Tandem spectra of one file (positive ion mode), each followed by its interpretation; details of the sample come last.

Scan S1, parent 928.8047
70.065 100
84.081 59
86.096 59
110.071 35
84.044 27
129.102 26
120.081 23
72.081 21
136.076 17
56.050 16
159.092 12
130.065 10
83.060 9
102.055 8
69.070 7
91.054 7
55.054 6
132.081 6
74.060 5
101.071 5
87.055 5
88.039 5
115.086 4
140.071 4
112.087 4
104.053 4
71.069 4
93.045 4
By mass alone: 159.092 C10H11N2+, 136.076 C8H10NO+, 132.081 C9H10N+, 130.065 C9H8N+, 129.102 C6H13N2O+, 120.081 C8H10N+, 110.071 C5H8N3+, 102.055 C4H8NO2+, 91.054 C7H7+, 86.096 C5H12N+, 84.081 C5H10N+, 84.044 C4H6NO+, 83.060 C4H7N2+, 74.060 C3H8NO+, 72.081 C4H10N+, 70.065 C4H8N+, 69.070 C5H9+, 56.050 C3H6N+, 55.054 C4H7+. Often a marker: 136.076 (tyrosine immonium), 120.081 (phenylalanine immonium), 110.071 (histidine immonium); isomers are possible. Observed at 5.0 min.

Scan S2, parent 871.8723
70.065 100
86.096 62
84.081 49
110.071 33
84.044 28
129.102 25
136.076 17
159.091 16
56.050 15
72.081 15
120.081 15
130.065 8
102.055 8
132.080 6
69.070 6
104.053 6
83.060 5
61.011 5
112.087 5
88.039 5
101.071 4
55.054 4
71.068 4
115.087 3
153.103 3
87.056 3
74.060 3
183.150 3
By mass alone: 159.091 C10H11N2+, 136.076 C8H10NO+, 132.080 C9H10N+, 130.065 C9H8N+, 129.102 C6H13N2O+, 120.081 C8H10N+, 110.071 C5H8N3+, 102.055 C4H8NO2+, 86.096 C5H12N+, 84.081 C5H10N+, 84.044 C4H6NO+, 83.060 C4H7N2+, 72.081 C4H10N+, 70.065 C4H8N+, 69.070 C5H9+, 56.050 C3H6N+. Often a marker: 159.091 (tryptophan immonium), 136.076 (tyrosine immonium), 120.081 (phenylalanine immonium); isomers are possible. Observed at 5.0 min.

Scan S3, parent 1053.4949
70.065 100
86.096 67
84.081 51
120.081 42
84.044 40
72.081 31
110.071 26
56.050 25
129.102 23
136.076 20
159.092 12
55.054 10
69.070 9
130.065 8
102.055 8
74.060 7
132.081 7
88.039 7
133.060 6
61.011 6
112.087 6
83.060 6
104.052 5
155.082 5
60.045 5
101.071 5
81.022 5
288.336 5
By mass alone: 159.092 C10H11N2+, 155.082 C7H11N2O2+, 136.076 C8H10NO+, 132.081 C9H10N+, 130.065 C9H8N+, 129.102 C6H13N2O+, 120.081 C8H10N+, 112.087 C5H10N3+, 110.071 C5H8N3+, 102.055 C4H8NO2+, 88.039 C3H6NO2+, 86.096 C5H12N+, 84.081 C5H10N+, 84.044 C4H6NO+, 83.060 C4H7N2+, 74.060 C3H8NO+, 72.081 C4H10N+, 70.065 C4H8N+, 69.070 C5H9+, 60.045 C2H6NO+, 56.050 C3H6N+, 55.054 C4H7+. Often a marker: 136.076 (tyrosine immonium), 120.081 (phenylalanine immonium), 110.071 (histidine immonium); isomers are possible. Observed at 5.1 min.

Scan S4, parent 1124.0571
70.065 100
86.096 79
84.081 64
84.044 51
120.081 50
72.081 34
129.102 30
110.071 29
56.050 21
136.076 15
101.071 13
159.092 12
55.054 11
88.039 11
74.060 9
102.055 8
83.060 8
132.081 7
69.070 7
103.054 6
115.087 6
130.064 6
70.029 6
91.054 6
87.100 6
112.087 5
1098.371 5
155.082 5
By mass alone: 159.092 C10H11N2+, 136.076 C8H10NO+, 129.102 C6H13N2O+, 120.081 C8H10N+, 115.087 C5H11N2O+, 110.071 C5H8N3+, 103.054 C8H7+, 102.055 C4H8NO2+, 101.071 C4H9N2O+, 91.054 C7H7+, 88.039 C3H6NO2+, 86.096 C5H12N+, 84.081 C5H10N+, 84.044 C4H6NO+, 83.060 C4H7N2+, 74.060 C3H8NO+, 72.081 C4H10N+, 70.065 C4H8N+, 70.029 C3H4NO+, 69.070 C5H9+, 56.050 C3H6N+, 55.054 C4H7+. Often a marker: 120.081 (phenylalanine immonium), 110.071 (histidine immonium), 86.096 (leucine or isoleucine immonium); isomers are possible. Observed at 5.1 min.

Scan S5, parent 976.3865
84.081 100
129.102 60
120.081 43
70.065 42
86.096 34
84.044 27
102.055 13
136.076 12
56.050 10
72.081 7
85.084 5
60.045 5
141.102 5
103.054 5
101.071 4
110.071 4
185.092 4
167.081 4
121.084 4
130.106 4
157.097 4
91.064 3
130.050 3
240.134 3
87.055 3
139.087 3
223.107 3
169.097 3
By mass alone: 136.076 C8H10NO+, 129.102 C6H13N2O+, 120.081 C8H10N+, 102.055 C4H8NO2+, 86.096 C5H12N+, 84.081 C5H10N+, 84.044 C4H6NO+, 72.081 C4H10N+, 70.065 C4H8N+, 60.045 C2H6NO+, 56.050 C3H6N+. Often a marker: 120.081 (phenylalanine immonium), 86.096 (leucine or isoleucine immonium), 84.081 (lysine or pipecolate immonium); isomers are possible. Observed at 5.1 min.

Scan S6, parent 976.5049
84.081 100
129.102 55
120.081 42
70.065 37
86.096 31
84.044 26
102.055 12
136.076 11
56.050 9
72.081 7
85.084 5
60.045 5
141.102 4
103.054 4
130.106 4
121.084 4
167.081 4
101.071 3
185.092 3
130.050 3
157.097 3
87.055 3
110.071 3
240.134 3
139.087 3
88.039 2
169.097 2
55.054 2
By mass alone: 136.076 C8H10NO+, 129.102 C6H13N2O+, 120.081 C8H10N+, 102.055 C4H8NO2+, 86.096 C5H12N+, 84.081 C5H10N+, 84.044 C4H6NO+, 72.081 C4H10N+, 70.065 C4H8N+, 56.050 C3H6N+. Often a marker: 120.081 (phenylalanine immonium), 86.096 (leucine or isoleucine immonium), 84.081 (lysine or pipecolate immonium); isomers are possible. Observed at 5.1 min.

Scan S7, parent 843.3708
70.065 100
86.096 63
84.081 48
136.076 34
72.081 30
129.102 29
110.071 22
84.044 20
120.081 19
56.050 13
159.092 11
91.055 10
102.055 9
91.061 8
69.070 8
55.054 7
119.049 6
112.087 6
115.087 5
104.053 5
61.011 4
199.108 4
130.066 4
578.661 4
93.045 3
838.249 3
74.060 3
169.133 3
By mass alone: 136.076 C8H10NO+, 129.102 C6H13N2O+, 120.081 C8H10N+, 112.087 C5H10N3+, 110.071 C5H8N3+, 102.055 C4H8NO2+, 91.055 C7H7+, 86.096 C5H12N+, 84.081 C5H10N+, 84.044 C4H6NO+, 72.081 C4H10N+, 70.065 C4H8N+, 69.070 C5H9+, 56.050 C3H6N+, 55.054 C4H7+. Often a marker: 136.076 (tyrosine immonium), 120.081 (phenylalanine immonium), 110.071 (histidine immonium); isomers are possible. Observed at 5.1 min.

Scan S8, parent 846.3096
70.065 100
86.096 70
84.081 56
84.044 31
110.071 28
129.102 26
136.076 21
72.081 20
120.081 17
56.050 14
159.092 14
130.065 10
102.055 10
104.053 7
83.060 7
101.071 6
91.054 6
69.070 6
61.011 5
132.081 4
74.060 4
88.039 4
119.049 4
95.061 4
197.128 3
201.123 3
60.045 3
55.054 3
By mass alone: 159.092 C10H11N2+, 136.076 C8H10NO+, 130.065 C9H8N+, 129.102 C6H13N2O+, 120.081 C8H10N+, 110.071 C5H8N3+, 102.055 C4H8NO2+, 101.071 C4H9N2O+, 91.054 C7H7+, 86.096 C5H12N+, 84.081 C5H10N+, 84.044 C4H6NO+, 83.060 C4H7N2+, 72.081 C4H10N+, 70.065 C4H8N+, 69.070 C5H9+, 56.050 C3H6N+. Often a marker: 136.076 (tyrosine immonium), 120.081 (phenylalanine immonium), 110.071 (histidine immonium); isomers are possible. Observed at 5.1 min.

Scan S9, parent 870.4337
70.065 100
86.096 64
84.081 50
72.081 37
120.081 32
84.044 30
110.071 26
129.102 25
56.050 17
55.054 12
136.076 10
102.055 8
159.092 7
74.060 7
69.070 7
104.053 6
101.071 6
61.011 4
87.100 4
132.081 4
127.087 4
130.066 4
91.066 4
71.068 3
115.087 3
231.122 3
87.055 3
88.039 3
By mass alone: 159.092 C10H11N2+, 136.076 C8H10NO+, 129.102 C6H13N2O+, 120.081 C8H10N+, 110.071 C5H8N3+, 102.055 C4H8NO2+, 101.071 C4H9N2O+, 86.096 C5H12N+, 84.081 C5H10N+, 84.044 C4H6NO+, 74.060 C3H8NO+, 72.081 C4H10N+, 70.065 C4H8N+, 69.070 C5H9+, 56.050 C3H6N+, 55.054 C4H7+. Often a marker: 120.081 (phenylalanine immonium), 110.071 (histidine immonium), 86.096 (leucine or isoleucine immonium); isomers are possible. Observed at 5.1 min.

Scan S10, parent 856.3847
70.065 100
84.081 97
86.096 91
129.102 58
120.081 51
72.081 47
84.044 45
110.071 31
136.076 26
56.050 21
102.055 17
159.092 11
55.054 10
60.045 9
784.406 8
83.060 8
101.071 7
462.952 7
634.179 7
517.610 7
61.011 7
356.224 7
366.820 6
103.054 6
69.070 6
By mass alone: 159.092 C10H11N2+, 136.076 C8H10NO+, 129.102 C6H13N2O+, 120.081 C8H10N+, 110.071 C5H8N3+, 103.054 C8H7+, 102.055 C4H8NO2+, 101.071 C4H9N2O+, 86.096 C5H12N+, 84.081 C5H10N+, 84.044 C4H6NO+, 83.060 C4H7N2+, 72.081 C4H10N+, 70.065 C4H8N+, 69.070 C5H9+, 60.045 C2H6NO+, 56.050 C3H6N+, 55.054 C4H7+. Often a marker: 136.076 (tyrosine immonium), 120.081 (phenylalanine immonium), 110.071 (histidine immonium); isomers are possible. Observed at 5.1 min.

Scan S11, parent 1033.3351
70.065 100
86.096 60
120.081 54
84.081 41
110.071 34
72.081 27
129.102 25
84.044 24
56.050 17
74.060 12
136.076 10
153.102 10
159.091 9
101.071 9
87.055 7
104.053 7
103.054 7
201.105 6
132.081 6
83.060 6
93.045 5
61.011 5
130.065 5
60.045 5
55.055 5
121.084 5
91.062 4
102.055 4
By mass alone: 159.091 C10H11N2+, 153.102 C8H13N2O+, 136.076 C8H10NO+, 132.081 C9H10N+, 130.065 C9H8N+, 129.102 C6H13N2O+, 120.081 C8H10N+, 110.071 C5H8N3+, 103.054 C8H7+, 101.071 C4H9N2O+, 93.045 C5H5N2+, 87.055 C3H7N2O+, 86.096 C5H12N+, 84.081 C5H10N+, 84.044 C4H6NO+, 83.060 C4H7N2+, 74.060 C3H8NO+, 72.081 C4H10N+, 70.065 C4H8N+, 56.050 C3H6N+. Often a marker: 120.081 (phenylalanine immonium), 110.071 (histidine immonium), 86.096 (leucine or isoleucine immonium); isomers are possible. Observed at 5.1 min.

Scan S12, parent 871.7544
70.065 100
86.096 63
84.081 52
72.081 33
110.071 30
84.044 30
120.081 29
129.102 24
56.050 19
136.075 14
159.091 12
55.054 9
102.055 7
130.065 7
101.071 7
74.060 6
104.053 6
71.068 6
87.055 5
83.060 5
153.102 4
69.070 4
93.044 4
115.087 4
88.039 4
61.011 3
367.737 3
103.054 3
By mass alone: 159.091 C10H11N2+, 136.075 C8H10NO+, 130.065 C9H8N+, 129.102 C6H13N2O+, 120.081 C8H10N+, 110.071 C5H8N3+, 102.055 C4H8NO2+, 101.071 C4H9N2O+, 87.055 C3H7N2O+, 86.096 C5H12N+, 84.081 C5H10N+, 84.044 C4H6NO+, 74.060 C3H8NO+, 72.081 C4H10N+, 70.065 C4H8N+, 56.050 C3H6N+, 55.054 C4H7+. Often a marker: 120.081 (phenylalanine immonium), 110.071 (histidine immonium), 86.096 (leucine or isoleucine immonium); isomers are possible. Observed at 5.1 min.

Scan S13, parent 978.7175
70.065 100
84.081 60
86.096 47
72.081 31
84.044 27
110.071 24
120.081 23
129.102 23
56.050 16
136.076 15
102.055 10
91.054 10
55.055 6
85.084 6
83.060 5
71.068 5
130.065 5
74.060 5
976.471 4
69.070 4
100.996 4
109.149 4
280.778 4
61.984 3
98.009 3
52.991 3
By mass alone: 129.102 C6H13N2O+, 120.081 C8H10N+, 110.071 C5H8N3+, 102.055 C4H8NO2+, 91.054 C7H7+, 86.096 C5H12N+, 84.081 C5H10N+, 84.044 C4H6NO+, 83.060 C4H7N2+, 72.081 C4H10N+, 70.065 C4H8N+, 56.050 C3H6N+, 55.055 C4H7+. Often a marker: 120.081 (phenylalanine immonium), 110.071 (histidine immonium), 86.096 (leucine or isoleucine immonium); isomers are possible. Observed at 5.1 min.

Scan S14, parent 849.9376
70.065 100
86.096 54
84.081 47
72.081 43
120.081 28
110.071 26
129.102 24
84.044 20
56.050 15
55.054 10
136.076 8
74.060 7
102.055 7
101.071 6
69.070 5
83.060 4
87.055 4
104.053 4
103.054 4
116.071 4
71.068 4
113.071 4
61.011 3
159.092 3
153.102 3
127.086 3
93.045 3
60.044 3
By mass alone: 136.076 C8H10NO+, 129.102 C6H13N2O+, 120.081 C8H10N+, 110.071 C5H8N3+, 102.055 C4H8NO2+, 101.071 C4H9N2O+, 86.096 C5H12N+, 84.081 C5H10N+, 84.044 C4H6NO+, 74.060 C3H8NO+, 72.081 C4H10N+, 70.065 C4H8N+, 69.070 C5H9+, 56.050 C3H6N+, 55.054 C4H7+. Often a marker: 120.081 (phenylalanine immonium), 110.071 (histidine immonium), 86.096 (leucine or isoleucine immonium); isomers are possible. Observed at 5.1 min.

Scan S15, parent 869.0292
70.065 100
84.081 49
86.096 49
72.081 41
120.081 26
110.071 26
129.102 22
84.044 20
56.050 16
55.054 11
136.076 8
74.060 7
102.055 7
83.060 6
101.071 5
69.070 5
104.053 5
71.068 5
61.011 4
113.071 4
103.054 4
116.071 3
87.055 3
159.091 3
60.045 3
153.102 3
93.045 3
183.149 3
By mass alone: 136.076 C8H10NO+, 129.102 C6H13N2O+, 120.081 C8H10N+, 110.071 C5H8N3+, 102.055 C4H8NO2+, 101.071 C4H9N2O+, 86.096 C5H12N+, 84.081 C5H10N+, 84.044 C4H6NO+, 83.060 C4H7N2+, 74.060 C3H8NO+, 72.081 C4H10N+, 70.065 C4H8N+, 69.070 C5H9+, 56.050 C3H6N+, 55.054 C4H7+. Often a marker: 120.081 (phenylalanine immonium), 110.071 (histidine immonium), 86.096 (leucine or isoleucine immonium); isomers are possible. Observed at 5.1 min.

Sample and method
Sample origin: Mus musculus
Mass spectrometer: Q Exactive
This injection: extract: 70% methanol; genotype: Baat knockout; material: kidney
Data set: BAAT knockout mouse metabolome
Keywords: Mouse, bile acid, BAAT
Repository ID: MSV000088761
